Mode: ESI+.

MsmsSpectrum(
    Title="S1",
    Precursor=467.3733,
    data=[(467.3756,79.20,"C28H51O5+ precursor"),(450.1402,10.36),(449.3649,43.26,"C28H49O4+ (loss of H2O)"),(431.3504,100.00,"C28H47O3+ (loss of 2 H2O)"),(413.3810,9.93),(413.3389,43.97),(407.1608,12.32),(403.3552,33.47,"C27H47O2+ (loss of CH2O2 + H2O)"),(395.3289,7.28),(389.3439,14.45,"C26H45O2+ (loss of C2H6O3)"),(385.3546,7.19),(351.0950,6.70),(337.0244,13.45),(237.1836,7.53)]
)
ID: Ion formula probably C28H51O5+. This scan alone may not settle the call. (p = 0.78). It comes off at 61 s.

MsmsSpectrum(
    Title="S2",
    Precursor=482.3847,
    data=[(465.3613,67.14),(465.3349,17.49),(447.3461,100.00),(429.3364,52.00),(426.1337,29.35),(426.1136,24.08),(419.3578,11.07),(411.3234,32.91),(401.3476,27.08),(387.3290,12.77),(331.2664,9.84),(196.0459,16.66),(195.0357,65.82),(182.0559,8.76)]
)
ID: Ion formula probably C28H52NO5+. This scan alone may not settle the call. It comes off at 61 s.

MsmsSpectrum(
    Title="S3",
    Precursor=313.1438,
    data=[(313.1449,37.45,"C19H21O4+ precursor"),(217.1773,3.13),(205.0852,16.52,"C12H13O3+"),(157.0982,3.99),(149.0230,100.00,"C8H5O3+"),(119.0967,15.06),(118.0865,6.92),(91.0556,91.50)]
)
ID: [M+H]+ of C19H20O4; probably Benzyl butyl phthalate, CCCCOC(=O)c1ccccc1C(=O)OCc1ccccc1 or a near isomer. Likely class: Benzene and substituted derivatives. This scan alone may not settle the call. (p = 0.80). It comes off at 62 s.
Chance of each structure for C19H20O4 [M+H]+: Benzyl butyl phthalate, CCCCOC(=O)c1ccccc1C(=O)OCc1ccccc1 80% | none of these 20%

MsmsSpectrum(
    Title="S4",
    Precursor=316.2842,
    data=[(316.2835,5.89,"C18H38NO3+ precursor"),(299.2594,42.77,"C18H35O3+ (loss of NH3)"),(281.2488,100.00,"C18H33O2+ (loss of H2O + NH3)"),(263.2372,13.66,"C18H31O+ (loss of 2 H2O + NH3)"),(256.9676,8.98),(253.2684,4.69),(253.2544,5.27),(245.2258,6.38,"C18H29+ (loss of H9NO3)"),(214.9543,4.05),(161.1319,4.44,"C12H17+"),(141.1286,6.03),(133.1005,4.04,"C10H13+"),(83.0867,4.10),(57.0725,3.93)]
)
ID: Ion formula probably C18H38NO3+. This ion alone may not settle the call. (p = 0.75). It comes off at 62 s.

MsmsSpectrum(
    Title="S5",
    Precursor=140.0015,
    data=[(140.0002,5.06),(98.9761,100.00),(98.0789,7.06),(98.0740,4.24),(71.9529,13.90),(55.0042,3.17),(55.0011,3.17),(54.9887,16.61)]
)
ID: Reads as inorganic or metal-containing ion. (p = 0.80). It comes off at 65 s.

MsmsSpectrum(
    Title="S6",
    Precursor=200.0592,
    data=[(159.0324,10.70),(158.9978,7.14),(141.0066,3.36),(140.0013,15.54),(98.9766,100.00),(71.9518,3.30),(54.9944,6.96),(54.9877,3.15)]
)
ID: Probably not a sample metabolite as such: calcium adduct ion, CaC7H14NO3+. (p = 0.58). It comes off at 65 s.

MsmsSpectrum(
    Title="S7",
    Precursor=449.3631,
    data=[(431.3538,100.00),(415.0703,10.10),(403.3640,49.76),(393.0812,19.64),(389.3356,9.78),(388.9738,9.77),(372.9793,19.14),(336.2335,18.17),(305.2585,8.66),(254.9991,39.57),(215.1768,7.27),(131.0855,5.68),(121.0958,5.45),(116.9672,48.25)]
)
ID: Ion formula C28H49O4+; adduct and structure open. It comes off at 65 s.

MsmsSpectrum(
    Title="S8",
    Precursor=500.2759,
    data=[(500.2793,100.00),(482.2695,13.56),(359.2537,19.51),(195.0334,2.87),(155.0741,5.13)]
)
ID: Ion formula C25H43NO7P+; adduct and structure open. This scan alone may not settle the call. It comes off at 66 s.

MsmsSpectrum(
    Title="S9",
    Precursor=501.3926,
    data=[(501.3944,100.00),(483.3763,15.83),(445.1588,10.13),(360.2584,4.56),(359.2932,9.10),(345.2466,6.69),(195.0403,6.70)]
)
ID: Ion formula probably C32H53O4+. This scan alone may not settle the call. It comes off at 66 s.

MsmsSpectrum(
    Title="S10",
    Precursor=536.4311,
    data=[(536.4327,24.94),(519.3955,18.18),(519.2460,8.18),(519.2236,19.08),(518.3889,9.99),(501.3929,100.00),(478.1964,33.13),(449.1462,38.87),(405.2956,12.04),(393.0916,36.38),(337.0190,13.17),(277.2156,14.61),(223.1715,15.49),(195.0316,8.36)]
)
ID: Ion formula probably C32H58NO5+. It comes off at 67 s.

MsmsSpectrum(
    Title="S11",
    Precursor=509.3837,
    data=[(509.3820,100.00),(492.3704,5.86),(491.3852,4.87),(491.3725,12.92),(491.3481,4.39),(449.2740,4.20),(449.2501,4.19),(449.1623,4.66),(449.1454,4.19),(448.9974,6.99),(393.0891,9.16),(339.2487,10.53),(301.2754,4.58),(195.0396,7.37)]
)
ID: Ion formula probably C30H53O6+. It comes off at 68 s.

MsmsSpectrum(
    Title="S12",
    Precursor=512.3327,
    data=[(512.3340,100.00,"C24H51NO8P+ precursor"),(494.3210,13.43),(184.0744,21.68,"C5H15NO4P+"),(124.9980,2.23),(104.1067,6.40,"C5H14NO+"),(86.0981,1.06),(60.0839,1.11)]
)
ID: Ion formula probably C24H51NO8P+. Likely class: Glycerophospholipids. This scan alone may not settle the call. (p = 0.74). It comes off at 74 s.

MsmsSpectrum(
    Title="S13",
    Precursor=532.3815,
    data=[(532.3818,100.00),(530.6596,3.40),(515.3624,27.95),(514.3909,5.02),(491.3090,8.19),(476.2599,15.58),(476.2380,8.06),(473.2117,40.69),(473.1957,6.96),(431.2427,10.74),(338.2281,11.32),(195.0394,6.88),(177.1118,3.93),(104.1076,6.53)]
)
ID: Ion formula probably C28H54NO8+. This scan alone may not settle the call. It comes off at 74 s.

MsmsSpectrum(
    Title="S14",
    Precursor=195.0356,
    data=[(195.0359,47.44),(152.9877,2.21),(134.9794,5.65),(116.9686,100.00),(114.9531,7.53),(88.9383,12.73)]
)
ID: Reads as inorganic or metal-containing ion. (p = 0.80). It comes off at 75 s.

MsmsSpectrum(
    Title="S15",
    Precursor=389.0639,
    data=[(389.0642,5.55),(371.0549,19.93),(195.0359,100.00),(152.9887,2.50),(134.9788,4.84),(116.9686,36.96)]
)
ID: The ion at 195.0359 would be the monomer if this is a proton-bound dimer. Losses from the precursor: H2O to 371.0549. It comes off at 75 s.

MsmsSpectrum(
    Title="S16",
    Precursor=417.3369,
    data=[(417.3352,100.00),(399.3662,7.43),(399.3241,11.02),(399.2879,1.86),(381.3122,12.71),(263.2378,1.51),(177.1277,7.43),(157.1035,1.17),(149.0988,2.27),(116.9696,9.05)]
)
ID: Ion formula probably C27H45O3+. It comes off at 75 s.

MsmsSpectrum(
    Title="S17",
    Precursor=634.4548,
    data=[(634.4518,100.00,"C33H64NO10+ precursor"),(617.4246,20.14,"C33H61O10+ (loss of NH3)"),(575.2344,2.08),(574.2580,3.46),(559.2864,2.57),(558.2744,2.22),(468.7095,1.25),(300.1393,1.75),(299.1407,1.50),(291.2350,3.37),(273.2175,1.91),(165.0944,1.49),(133.0867,3.43,"C6H13O3+"),(89.0627,1.27)]
)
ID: [M+NH4]+ of C33H60O10; best candidate, uncertain: Nonoxynol-9, CCCCCCCCCc1ccc(OCCOCCOCCOCCOCCOCCOCCOCCOCCO)cc1. Likely class: Phenol ethers. This scan alone may not settle the call. (p = 0.55). It comes off at 81 s.
Chance of each structure for C33H60O10 [M+NH4]+: Nonoxynol-9, CCCCCCCCCc1ccc(OCCOCCOCCOCCOCCOCCOCCOCCOCCO)cc1 55% | CCC(C)CCC(CC)c1ccc(OCCOCCOCCOCCOCCOCCOCCOCCOCCO)cc1 6% | CCC(C)CC(C)(CC)c1ccc(OCCOCCOCCOCCOCCOCCOCCOCCOCCO)cc1 5% | CCCCCCC(C)(C)c1ccc(OCCOCCOCCOCCOCCOCCOCCOCCOCCO)cc1 3% | none of these 31%

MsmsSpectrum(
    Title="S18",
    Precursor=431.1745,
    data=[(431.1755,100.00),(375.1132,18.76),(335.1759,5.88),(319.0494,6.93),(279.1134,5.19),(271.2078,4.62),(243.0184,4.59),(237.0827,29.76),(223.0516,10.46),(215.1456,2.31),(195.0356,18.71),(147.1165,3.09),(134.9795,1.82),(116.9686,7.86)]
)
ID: Losses from the precursor: C4H8 to 375.1132. Small ions: 147.1165 C11H15+. It comes off at 85 s.

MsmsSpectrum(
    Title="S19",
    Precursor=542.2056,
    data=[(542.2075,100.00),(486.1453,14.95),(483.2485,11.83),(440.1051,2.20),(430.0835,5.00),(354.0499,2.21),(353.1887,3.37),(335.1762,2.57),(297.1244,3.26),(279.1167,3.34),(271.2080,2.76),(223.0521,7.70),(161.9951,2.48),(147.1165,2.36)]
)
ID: Losses from the precursor: C4H8 to 486.1453. Small ions: 147.1165 C11H15+. It comes off at 87 s.

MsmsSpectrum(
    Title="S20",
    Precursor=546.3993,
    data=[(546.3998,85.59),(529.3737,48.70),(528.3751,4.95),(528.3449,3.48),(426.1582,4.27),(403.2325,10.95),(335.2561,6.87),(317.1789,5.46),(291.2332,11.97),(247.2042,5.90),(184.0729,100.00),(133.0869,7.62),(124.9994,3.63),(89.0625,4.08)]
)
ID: Losses from the precursor: NH3 to 529.3737. Small ions: 133.0869 C6H13O3+. It comes off at 87 s.

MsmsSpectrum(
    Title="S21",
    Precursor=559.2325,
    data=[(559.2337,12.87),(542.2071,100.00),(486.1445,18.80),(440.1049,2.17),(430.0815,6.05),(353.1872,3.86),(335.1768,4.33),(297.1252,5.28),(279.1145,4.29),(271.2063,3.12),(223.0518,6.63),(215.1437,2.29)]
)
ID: Losses from the precursor: NH3 to 542.2071. It comes off at 88 s.

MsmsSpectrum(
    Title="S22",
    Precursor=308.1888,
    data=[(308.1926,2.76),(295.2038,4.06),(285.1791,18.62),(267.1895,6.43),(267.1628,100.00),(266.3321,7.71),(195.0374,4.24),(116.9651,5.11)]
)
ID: Formula candidates: C14H30NO4S+, score 0.08. It comes off at 90 s.

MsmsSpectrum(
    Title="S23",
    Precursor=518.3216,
    data=[(518.3215,100.00,"C24H50NNaO7P+ precursor"),(516.6761,1.15),(459.2477,35.86,"C21H41NaO7P+ (loss of C3H9N)"),(313.2733,17.88,"C19H37O3+"),(257.2472,0.89),(146.9821,12.41,"C2H5NaO4P+"),(86.0998,1.67)]
)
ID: A weak lead: LPC 16:0, C24H50NO7P, [M+Na]+. (p = 0.64). It comes off at 91 s.

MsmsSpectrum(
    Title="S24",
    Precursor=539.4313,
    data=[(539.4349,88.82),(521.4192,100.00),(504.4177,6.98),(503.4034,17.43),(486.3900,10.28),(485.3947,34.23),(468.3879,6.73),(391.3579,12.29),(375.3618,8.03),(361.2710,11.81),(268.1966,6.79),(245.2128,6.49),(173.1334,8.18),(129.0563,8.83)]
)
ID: Losses from the precursor: H2O to 521.4192. Small ions: 173.1334 C13H17+. It comes off at 91 s.

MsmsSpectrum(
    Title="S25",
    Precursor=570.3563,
    data=[(570.3537,100.00,"C30H53NO7P+ precursor"),(568.5549,4.15),(552.3409,7.24),(529.3221,0.79),(511.2734,5.00),(510.1244,0.98),(478.2567,0.76),(258.1117,0.76),(195.0393,1.17),(184.0737,17.05,"C5H15NO4P+"),(162.9483,0.66),(146.9828,1.05),(104.1078,3.96,"C5H14NO+"),(86.0968,0.68)]
)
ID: Likely the lipid LPC 22:5 (C30H52NO7P, [M+H]+). This scan alone may not settle the call. (p = 0.85). It comes off at 91 s.

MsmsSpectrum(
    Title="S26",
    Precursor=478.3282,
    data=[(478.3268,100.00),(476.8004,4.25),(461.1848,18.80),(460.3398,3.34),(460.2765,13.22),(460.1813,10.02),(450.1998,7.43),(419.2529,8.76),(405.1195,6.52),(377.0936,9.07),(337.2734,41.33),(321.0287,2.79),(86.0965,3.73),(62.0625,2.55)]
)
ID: Ion formula probably C24H49NO6P+. This scan alone may not settle the call. It comes off at 93 s.

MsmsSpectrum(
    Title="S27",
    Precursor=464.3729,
    data=[(464.3734,34.99,"C28H50NO4+ precursor"),(447.3466,79.00,"C28H47O4+ (loss of NH3)"),(429.3362,17.71,"C28H45O3+ (loss of H2O + NH3)"),(411.3299,30.00),(405.2453,7.73),(401.3451,11.74),(343.0196,7.65),(223.1684,100.00,"C14H23O2+"),(205.1578,24.62,"C14H21O+"),(187.1486,19.18,"C14H19+"),(177.1634,7.67,"C13H21+"),(167.1078,13.66,"C10H15O2+"),(163.1480,22.33,"C12H19+"),(149.0977,6.92)]
)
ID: Ion C28H50NO4+, likely [M+NH4]+ of C28H46O4; structure open. (p = 0.76). It comes off at 101 s.

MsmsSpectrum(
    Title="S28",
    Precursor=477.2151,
    data=[(477.2179,43.36,"C22H39O7P2+ precursor"),(435.1705,100.00,"C19H33O7P2+ (loss of C3H6)"),(417.1585,3.47),(379.1082,16.56,"C15H25O7P2+ (loss of C7H14)"),(271.0531,2.29),(229.0028,66.65,"C5H11O6P2+"),(183.0423,28.54),(165.0315,17.79,"C5H10O4P+"),(147.0209,5.48,"C5H8O3P+"),(135.0210,2.42),(117.0105,5.56)]
)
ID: Ion formula probably C22H39O7P2+. Likely class: Benzene and substituted derivatives. (p = 0.74). It comes off at 101 s.

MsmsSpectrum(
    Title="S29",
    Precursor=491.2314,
    data=[(491.2356,19.41,"C23H41O7P2+ precursor"),(435.1701,100.00,"C19H33O7P2+ (loss of C4H8)"),(435.0199,2.70),(417.1627,2.32),(379.1054,15.61,"C15H25O7P2+"),(229.0027,60.21,"C5H11O6P2+"),(183.0418,29.76),(165.0311,15.61,"C5H10O4P+"),(147.0196,2.68),(117.0108,5.96)]
)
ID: Ion formula probably C23H41O7P2+. Likely class: Benzene and substituted derivatives. (p = 0.59). It comes off at 107 s.

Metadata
Source given for the study: Homo sapiens/Rattus norvegicus
Study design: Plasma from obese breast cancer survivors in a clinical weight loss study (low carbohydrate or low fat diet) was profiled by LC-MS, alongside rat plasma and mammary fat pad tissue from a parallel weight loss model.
Method: QTOF positive mode
Study: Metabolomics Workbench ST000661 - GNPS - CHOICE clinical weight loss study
